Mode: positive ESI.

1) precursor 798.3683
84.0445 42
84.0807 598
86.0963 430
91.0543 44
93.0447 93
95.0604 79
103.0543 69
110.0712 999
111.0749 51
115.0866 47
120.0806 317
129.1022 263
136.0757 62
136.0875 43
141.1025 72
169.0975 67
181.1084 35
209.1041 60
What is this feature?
Fragments with one fitting formula: 141.1025 C7H13N2O+, 136.0757 C8H10NO+, 129.1022 C6H13N2O+, 120.0806 C8H10N+, 110.0712 C5H8N3+, 103.0543 C8H7+, 95.0604 C5H7N2+, 93.0447 C5H5N2+, 86.0963 C5H12N+, 84.0807 C5H10N+. Possible markers: 120.0806 (phenylalanine immonium), 110.0712 (histidine immonium), 86.0963 (leucine or isoleucine immonium). tR 16.0 min. CE 50.

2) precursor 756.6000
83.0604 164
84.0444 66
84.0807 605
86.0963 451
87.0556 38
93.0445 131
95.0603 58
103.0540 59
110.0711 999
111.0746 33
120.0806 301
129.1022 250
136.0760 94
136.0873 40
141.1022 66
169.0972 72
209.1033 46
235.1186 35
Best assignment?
Fragments with one fitting formula: 169.0972 C8H13N2O2+, 141.1022 C7H13N2O+, 136.0760 C8H10NO+, 129.1022 C6H13N2O+, 120.0806 C8H10N+, 110.0711 C5H8N3+, 103.0540 C8H7+, 95.0603 C5H7N2+, 93.0445 C5H5N2+, 86.0963 C5H12N+, 84.0807 C5H10N+, 84.0444 C4H6NO+, 83.0604 C4H7N2+. Possible markers: 120.0806 (phenylalanine immonium), 110.0711 (histidine immonium), 86.0963 (leucine or isoleucine immonium). tR 16.0 min. CE 50.

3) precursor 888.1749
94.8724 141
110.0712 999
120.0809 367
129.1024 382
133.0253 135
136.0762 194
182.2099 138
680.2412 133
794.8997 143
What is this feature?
Fragments with one fitting formula: 129.1024 C6H13N2O+, 120.0809 C8H10N+, 110.0712 C5H8N3+. Possible markers: 120.0809 (phenylalanine immonium), 110.0712 (histidine immonium). The spectrum may be mixed. tR 16.0 min. CE 50.

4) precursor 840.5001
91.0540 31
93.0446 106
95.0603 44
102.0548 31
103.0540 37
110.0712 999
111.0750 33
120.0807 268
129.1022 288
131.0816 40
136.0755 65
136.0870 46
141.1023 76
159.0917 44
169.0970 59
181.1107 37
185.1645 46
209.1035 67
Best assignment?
Reads as multiply charged ion. This ion alone may not settle the call. The spectrum may be mixed. tR 16.0 min. CE 50.

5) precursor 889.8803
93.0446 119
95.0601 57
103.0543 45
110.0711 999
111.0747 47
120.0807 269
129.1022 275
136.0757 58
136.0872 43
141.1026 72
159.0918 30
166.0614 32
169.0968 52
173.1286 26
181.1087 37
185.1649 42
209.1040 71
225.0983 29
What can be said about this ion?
Fragments with one fitting formula: 169.0968 C8H13N2O2+, 136.0757 C8H10NO+, 129.1022 C6H13N2O+, 120.0807 C8H10N+, 110.0711 C5H8N3+, 95.0601 C5H7N2+, 93.0446 C5H5N2+. Possible markers: 120.0807 (phenylalanine immonium), 110.0711 (histidine immonium). The spectrum may be mixed. tR 16.0 min. CE 50.

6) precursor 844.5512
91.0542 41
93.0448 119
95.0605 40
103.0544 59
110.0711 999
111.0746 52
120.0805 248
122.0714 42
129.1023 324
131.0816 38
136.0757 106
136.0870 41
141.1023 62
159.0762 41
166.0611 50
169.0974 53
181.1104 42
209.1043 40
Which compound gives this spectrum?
Fragments with one fitting formula: 169.0974 C8H13N2O2+, 141.1023 C7H13N2O+, 136.0757 C8H10NO+, 129.1023 C6H13N2O+, 120.0805 C8H10N+, 110.0711 C5H8N3+, 103.0544 C8H7+, 93.0448 C5H5N2+. Possible markers: 120.0805 (phenylalanine immonium), 110.0711 (histidine immonium). The spectrum may be mixed. tR 16.0 min. CE 50.

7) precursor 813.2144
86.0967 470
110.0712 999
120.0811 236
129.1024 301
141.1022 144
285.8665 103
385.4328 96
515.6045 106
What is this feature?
Fragments with one fitting formula: 141.1022 C7H13N2O+, 129.1024 C6H13N2O+, 110.0712 C5H8N3+, 86.0967 C5H12N+. Possible markers: 110.0712 (histidine immonium), 86.0967 (leucine or isoleucine immonium). The spectrum may be mixed. tR 16.0 min. CE 50.

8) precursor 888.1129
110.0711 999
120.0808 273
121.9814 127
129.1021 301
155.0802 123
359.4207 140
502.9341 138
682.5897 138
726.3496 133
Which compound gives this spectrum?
Fragments with one fitting formula: 129.1021 C6H13N2O+, 120.0808 C8H10N+, 110.0711 C5H8N3+. Possible markers: 120.0808 (phenylalanine immonium), 110.0711 (histidine immonium). The spectrum may be mixed. tR 16.0 min. CE 50.

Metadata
Organism: Homo sapiens (uninfected)
Instrument: Thermo Orbitrap Exploris 240
Dose: 41 µM
Health: uninfected
Material: red blood cells
Time: 8 h
Sample: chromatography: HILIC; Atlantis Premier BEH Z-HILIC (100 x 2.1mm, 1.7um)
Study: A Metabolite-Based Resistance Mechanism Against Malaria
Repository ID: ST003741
